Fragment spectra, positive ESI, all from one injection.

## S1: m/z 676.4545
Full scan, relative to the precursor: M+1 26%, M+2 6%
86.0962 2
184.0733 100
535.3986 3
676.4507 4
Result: Likely formula C35H66NO9P ([M+H]+, ion C35H67NO9P+). Likely class: Glycerophospholipids. (p = 0.87). tR 4.2 min. Energy setting: 30.
Annotated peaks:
- m/z 676.4507 C35H67NO9P+ precursor
- m/z 184.0733 C5H15NO4P+

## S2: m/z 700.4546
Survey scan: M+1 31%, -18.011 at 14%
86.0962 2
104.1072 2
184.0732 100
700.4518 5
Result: Probably PS 31:2, C37H68NO10P, as [M+H-H2O]+. A better scan would help confirm this. (p = 0.77). tR 4.2 min. Energy setting: 30.
Annotated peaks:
- m/z 700.4518 C37H67NO9P+ precursor
- m/z 184.0732 C5H15NO4P+

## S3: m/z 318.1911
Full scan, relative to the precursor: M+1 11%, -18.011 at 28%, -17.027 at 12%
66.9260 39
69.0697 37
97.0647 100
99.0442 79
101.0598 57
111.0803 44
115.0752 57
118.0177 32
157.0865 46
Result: Likely formula C15H24O6 ([M+NH4]+, ion C15H28NO6+). (p = 0.85). tR 4.2 min. Energy setting: 30.
Annotated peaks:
- m/z 157.0865 C8H13O3+
- m/z 115.0752 C6H11O2+
- m/z 111.0803 C7H11O+
- m/z 101.0598 C5H9O2+
- m/z 99.0442 C5H7O2+
- m/z 97.0647 C6H9O+
- m/z 69.0697 C5H9+

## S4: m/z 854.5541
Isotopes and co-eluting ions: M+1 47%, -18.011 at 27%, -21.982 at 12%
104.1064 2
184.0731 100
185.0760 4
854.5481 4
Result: Tentative composition C46H81NO11P+. (p = 0.72). tR 4.2 min. Energy setting: 30.
Annotated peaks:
- m/z 854.5481 C46H81NO11P+ precursor
- m/z 184.0731 C5H15NO4P+

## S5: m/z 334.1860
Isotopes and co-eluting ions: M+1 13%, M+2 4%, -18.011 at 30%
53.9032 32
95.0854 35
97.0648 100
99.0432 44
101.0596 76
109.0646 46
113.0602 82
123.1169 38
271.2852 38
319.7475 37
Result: Tentative composition C15H28NO7+. A better scan would help confirm this. (p = 0.88). tR 4.2 min. Energy setting: 30.
Annotated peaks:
- m/z 123.1169 C9H15+
- m/z 113.0602 C6H9O2+
- m/z 109.0646 C7H9O+
- m/z 101.0596 C5H9O2+
- m/z 99.0432 C5H7O2+
- m/z 97.0648 C6H9O+
- m/z 95.0854 C7H11+

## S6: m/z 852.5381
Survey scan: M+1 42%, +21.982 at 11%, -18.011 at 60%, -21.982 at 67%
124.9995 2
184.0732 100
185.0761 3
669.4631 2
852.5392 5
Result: Tentative composition C46H79NO11P+. Likely class: Glycerophospholipids. (p = 0.81). tR 4.2 min. Energy setting: 30.
Annotated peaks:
- m/z 852.5392 C46H79NO11P+ precursor
- m/z 184.0732 C5H15NO4P+

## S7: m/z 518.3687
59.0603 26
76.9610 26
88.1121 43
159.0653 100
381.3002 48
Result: Composition C27H52NO8+; not identified further. A better scan would help confirm this. (p = 0.94) The spectrum may be mixed. tR 4.2 min. Energy setting: 30.
Annotated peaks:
- m/z 381.3002 C23H41O4+
- m/z 159.0653 C7H11O4+

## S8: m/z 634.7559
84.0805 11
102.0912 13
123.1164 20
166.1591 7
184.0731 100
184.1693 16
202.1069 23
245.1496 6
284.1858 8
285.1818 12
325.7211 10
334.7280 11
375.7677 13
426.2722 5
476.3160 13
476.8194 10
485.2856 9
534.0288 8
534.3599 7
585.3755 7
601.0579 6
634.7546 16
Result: By mass alone: 166.1591 C11H20N+, 123.1164 C9H15+, 102.0912 C5H12NO+, 84.0805 C5H10N+. No confident formula. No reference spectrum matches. The spectrum may be mixed. tR 4.2 min. Energy setting: 30.

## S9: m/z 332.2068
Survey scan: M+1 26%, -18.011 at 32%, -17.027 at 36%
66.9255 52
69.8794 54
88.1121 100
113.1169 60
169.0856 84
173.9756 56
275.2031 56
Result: Tentative composition C16H30NO6+. A better scan would help confirm this. Much of the strong signal is not assigned to this ion. tR 4.2 min. Energy setting: 30.

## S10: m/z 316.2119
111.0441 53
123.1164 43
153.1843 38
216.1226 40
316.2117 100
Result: Tentative composition C16H30NO5+. (p = 0.79) The spectrum may be mixed. tR 4.2 min. Energy setting: 30.
Candidates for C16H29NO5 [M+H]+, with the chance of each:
- COC(=O)CCC(=O)OCCN1C(C)(C)CC(O)CC1(C)C, p=35%
- not listed, p=65%
Annotated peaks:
- m/z 316.2117 C16H30NO5+ precursor
- m/z 216.1226 C10H18NO4+
- m/z 123.1164 C9H15+
- m/z 111.0441 C6H7O2+

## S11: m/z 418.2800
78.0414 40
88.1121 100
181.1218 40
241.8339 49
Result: Composition C21H40NO7+; not identified further. A better scan would help confirm this. (p = 0.90) The spectrum may be mixed. tR 4.2 min. Energy setting: 30.
Annotated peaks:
- m/z 181.1218 C11H17O2+
- m/z 88.1121 C5H14N+

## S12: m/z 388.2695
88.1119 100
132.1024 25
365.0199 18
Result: Tentative composition C20H38NO6+. Another ion of the same compound would help confirm this. (p = 0.67) The spectrum may be mixed. tR 4.2 min. Energy setting: 30.
Annotated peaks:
- m/z 132.1024 C6H14NO2+
- m/z 88.1119 C5H14N+

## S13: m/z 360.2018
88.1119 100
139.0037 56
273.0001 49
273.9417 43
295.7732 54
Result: Tentative composition C17H30NO7+. Another ion of the same compound would help confirm this. The spectrum may be mixed. tR 4.2 min. Energy setting: 30.

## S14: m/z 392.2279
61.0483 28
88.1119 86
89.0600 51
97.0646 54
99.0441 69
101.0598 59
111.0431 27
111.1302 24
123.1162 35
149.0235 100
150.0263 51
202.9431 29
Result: Tentative composition C18H34NO8+. A better scan would help confirm this. (p = 0.73) The spectrum may be mixed. tR 4.2 min. Energy setting: 30.
Annotated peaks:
- m/z 149.0235 C8H5O3+
- m/z 123.1162 C9H15+
- m/z 111.0431 C6H7O2+
- m/z 101.0598 C5H9O2+
- m/z 99.0441 C5H7O2+
- m/z 97.0646 C6H9O+
- m/z 89.0600 C4H9O2+
- m/z 88.1119 C5H14N+

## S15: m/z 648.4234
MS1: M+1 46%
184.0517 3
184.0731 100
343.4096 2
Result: Tentative composition C33H63NO9P+. (p = 0.64). tR 4.2 min. Energy setting: 30.
Annotated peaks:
- m/z 184.0731 C5H15NO4P+

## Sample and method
Sample origin: Caenorhabditis elegans
Acquired on: Thermo Orbitrap ID-X Tribrid
Study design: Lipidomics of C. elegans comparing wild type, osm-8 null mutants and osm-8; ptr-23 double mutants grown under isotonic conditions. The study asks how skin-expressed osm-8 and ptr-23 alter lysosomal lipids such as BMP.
Sample: material: whole worms (day 1 adults); time: day 1 adult; genotype: osm-8(dr170) mutant; method: positive mode lipidomics, C18; medium: NGM plates with OP50, 51 mM NaCl
Study: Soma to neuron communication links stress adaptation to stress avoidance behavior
